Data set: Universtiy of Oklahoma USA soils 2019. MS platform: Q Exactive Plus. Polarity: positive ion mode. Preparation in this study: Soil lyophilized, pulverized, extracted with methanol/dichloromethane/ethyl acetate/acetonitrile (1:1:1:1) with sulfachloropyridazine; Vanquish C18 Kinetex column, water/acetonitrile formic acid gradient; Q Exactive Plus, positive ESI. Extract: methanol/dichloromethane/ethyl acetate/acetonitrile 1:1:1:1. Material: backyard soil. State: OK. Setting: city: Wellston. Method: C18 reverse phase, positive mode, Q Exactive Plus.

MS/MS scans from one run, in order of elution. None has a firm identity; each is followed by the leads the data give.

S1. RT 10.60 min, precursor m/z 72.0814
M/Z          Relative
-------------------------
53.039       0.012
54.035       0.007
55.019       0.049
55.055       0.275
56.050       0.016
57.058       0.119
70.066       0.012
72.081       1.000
Losses from the precursor: NH3 to 55.055. Ion C4H10N+, likely [M+H]+ of C4H9N; structure open.
Structure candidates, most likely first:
- Pyrrolidine, C1CCNC1 as [M+H]+, p=0.24
- 1-amino-2-methylpropan-2-ol, CC(C)(O)CN as [M+H-H2O]+, p=0.05
- other, p=0.71

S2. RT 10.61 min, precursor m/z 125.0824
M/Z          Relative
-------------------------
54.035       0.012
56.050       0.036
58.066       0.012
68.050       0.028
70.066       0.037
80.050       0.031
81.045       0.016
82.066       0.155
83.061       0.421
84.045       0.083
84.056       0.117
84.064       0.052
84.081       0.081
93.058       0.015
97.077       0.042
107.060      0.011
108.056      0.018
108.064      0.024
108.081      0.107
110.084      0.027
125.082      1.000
By mass alone: 97.077 C5H9N2+, 83.061 C4H7N2+, 82.066 C5H8N+, 70.066 C4H8N+, 56.050 C3H6N+. Ranked ion formulas (unconfirmed): C5H9N4+ 0.57. Top candidate: [M+H]+ of C5H8N4. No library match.

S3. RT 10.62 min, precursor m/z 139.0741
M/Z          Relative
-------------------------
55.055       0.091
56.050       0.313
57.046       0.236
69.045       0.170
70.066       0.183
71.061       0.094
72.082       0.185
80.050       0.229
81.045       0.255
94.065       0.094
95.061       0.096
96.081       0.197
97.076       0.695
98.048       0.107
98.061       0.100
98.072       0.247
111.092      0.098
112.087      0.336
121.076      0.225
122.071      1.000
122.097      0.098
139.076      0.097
By mass alone: 97.076 C5H9N2+, 95.061 C5H7N2+, 94.065 C6H8N+, 81.045 C4H5N2+, 80.050 C5H6N+, 72.082 C4H10N+, 70.066 C4H8N+, 69.045 C3H5N2+. Often a marker: 70.066 (proline immonium); isomers are possible. No formula scored well. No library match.

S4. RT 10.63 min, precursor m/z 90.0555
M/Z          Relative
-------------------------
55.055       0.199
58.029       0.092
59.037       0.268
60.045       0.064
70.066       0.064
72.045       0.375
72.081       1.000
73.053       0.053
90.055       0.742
Losses from the precursor: H2O to 72.045. Ion formula probably C3H8NO2+.

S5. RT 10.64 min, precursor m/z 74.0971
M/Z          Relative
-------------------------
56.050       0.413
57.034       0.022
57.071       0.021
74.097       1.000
Ion formula probably C4H12N+.

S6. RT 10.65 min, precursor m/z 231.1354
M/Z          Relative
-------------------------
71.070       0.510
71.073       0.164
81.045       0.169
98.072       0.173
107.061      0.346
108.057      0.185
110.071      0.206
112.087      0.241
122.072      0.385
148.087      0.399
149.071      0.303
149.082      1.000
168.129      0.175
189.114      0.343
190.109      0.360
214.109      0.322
Losses from the precursor: NH3 to 214.109. By mass alone: 148.087 C8H10N3+, 81.045 C4H5N2+. No formula scored well. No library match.

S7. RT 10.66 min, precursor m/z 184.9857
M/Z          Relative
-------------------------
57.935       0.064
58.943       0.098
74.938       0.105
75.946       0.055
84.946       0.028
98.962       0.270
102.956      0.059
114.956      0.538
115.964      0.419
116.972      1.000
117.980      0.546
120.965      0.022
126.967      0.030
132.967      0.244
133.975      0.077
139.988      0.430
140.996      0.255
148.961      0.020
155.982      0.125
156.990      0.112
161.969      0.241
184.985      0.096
Likely inorganic or metal-containing ion.

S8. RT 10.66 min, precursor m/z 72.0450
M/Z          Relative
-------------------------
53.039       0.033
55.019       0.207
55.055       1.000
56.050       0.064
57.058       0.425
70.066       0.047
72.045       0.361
Losses from the precursor: NH3 to 55.019. The ion is C3H6NO+. Possibly formed in the source.

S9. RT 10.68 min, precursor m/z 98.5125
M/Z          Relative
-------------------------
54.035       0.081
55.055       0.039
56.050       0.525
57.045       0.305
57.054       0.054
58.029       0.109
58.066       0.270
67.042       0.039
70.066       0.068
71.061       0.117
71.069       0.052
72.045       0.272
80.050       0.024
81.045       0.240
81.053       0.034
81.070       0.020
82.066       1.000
No formula scored well. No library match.

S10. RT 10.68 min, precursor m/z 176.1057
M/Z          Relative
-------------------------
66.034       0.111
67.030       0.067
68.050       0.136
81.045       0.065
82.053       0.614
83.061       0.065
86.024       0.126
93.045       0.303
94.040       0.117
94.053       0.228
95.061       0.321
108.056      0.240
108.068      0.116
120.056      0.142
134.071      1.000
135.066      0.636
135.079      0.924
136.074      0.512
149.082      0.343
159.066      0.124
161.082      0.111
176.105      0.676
By mass alone: 68.050 C4H6N+, 66.034 C4H4N+. No formula scored well. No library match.

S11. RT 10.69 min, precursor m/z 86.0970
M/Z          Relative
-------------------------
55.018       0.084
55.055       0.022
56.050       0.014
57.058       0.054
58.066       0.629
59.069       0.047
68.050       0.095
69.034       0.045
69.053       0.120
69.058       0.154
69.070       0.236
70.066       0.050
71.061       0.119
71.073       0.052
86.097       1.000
Losses from the precursor: NH3 to 69.070, C2H4 to 58.066. Assigned ions: 70.066 C4H8N+, 69.070 C5H9+, 58.066 C3H8N+. Ion C5H12N+, likely [M+H]+ of C5H11N; structure open. Class: Organonitrogen compounds.
Structure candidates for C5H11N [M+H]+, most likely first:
- pentan-3-imine, CCC(=N)CC, p=0.06
- pentan-2-imine, CCCC(C)=N, p=0.04
- other, p=0.90

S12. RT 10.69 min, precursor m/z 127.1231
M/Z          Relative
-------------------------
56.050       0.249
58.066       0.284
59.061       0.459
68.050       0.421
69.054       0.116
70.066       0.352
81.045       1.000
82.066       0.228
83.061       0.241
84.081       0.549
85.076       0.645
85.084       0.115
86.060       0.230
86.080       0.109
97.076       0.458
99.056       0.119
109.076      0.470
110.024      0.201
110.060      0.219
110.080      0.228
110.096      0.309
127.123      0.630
Losses from the precursor: NH3 to 110.096, C3H6 to 85.076, C3H9N to 68.050, C5H8 to 59.061. Ion C7H15N2+, likely [M+H]+ of C7H14N2; structure open. Class: Organonitrogen compounds.
Structure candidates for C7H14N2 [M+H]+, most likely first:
- N,N'-Diisopropylcarbodiimide, CC(C)N=C=NC(C)C, p=0.47
- other, p=0.53

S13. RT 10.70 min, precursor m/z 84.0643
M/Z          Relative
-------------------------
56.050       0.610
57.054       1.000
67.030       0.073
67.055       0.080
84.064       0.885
Losses from the precursor: HCN to 57.054. No formula scored well. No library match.

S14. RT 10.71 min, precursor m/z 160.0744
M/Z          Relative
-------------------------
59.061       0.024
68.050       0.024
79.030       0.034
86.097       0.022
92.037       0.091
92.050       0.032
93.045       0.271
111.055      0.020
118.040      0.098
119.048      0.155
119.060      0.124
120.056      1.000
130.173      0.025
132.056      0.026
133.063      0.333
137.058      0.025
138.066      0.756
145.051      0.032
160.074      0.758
Losses from the precursor: HCN to 133.063. By mass alone: 119.060 C7H7N2+, 93.045 C5H5N2+. No formula scored well. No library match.

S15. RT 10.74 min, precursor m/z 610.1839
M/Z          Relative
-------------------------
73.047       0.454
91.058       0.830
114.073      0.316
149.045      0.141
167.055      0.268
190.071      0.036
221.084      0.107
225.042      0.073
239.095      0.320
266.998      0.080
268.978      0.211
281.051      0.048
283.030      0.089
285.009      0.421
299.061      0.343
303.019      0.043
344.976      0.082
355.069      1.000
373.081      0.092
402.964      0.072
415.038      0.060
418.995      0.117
Likely siloxane background ion.

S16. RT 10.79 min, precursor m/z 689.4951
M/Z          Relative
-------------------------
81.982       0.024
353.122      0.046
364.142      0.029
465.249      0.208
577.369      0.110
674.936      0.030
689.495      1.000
Ion formula probably C43H70NaO3S+. A better scan would help confirm this.

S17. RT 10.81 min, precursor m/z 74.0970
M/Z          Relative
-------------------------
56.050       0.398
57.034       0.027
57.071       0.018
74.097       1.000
Ion formula probably C4H12N+. Possibly formed in the source.

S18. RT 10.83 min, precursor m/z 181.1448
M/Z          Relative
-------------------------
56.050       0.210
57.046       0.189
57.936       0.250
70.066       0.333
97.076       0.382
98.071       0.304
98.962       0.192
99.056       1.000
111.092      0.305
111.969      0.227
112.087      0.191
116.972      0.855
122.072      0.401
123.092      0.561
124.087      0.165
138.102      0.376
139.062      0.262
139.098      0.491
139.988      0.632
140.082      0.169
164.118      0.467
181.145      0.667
Losses from the precursor: NH3 to 164.118, C3H6 to 139.098, C3H9N to 122.072. Ion formula probably C9H17N4+.

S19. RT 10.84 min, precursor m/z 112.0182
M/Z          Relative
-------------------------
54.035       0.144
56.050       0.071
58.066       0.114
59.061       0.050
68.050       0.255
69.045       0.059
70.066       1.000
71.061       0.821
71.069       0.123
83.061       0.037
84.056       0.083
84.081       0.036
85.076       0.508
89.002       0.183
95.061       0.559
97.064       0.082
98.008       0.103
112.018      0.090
No formula scored well. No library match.

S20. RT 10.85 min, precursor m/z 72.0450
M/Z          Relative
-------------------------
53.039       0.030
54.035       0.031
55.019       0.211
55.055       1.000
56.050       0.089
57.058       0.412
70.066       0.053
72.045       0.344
Losses from the precursor: NH3 to 55.019. The ion is C3H6NO+. Possibly formed in the source.

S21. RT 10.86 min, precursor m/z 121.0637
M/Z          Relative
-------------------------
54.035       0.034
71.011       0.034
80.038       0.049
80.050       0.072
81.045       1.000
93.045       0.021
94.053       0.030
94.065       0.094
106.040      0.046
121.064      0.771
By mass alone: 81.045 C4H5N2+, 80.050 C5H6N+. No formula scored well. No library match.

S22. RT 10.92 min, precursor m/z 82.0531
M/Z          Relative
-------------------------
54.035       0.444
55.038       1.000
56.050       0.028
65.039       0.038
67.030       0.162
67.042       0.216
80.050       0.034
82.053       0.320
By mass alone: 67.030 C3H3N2+, 54.035 C3H4N+. No formula scored well. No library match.
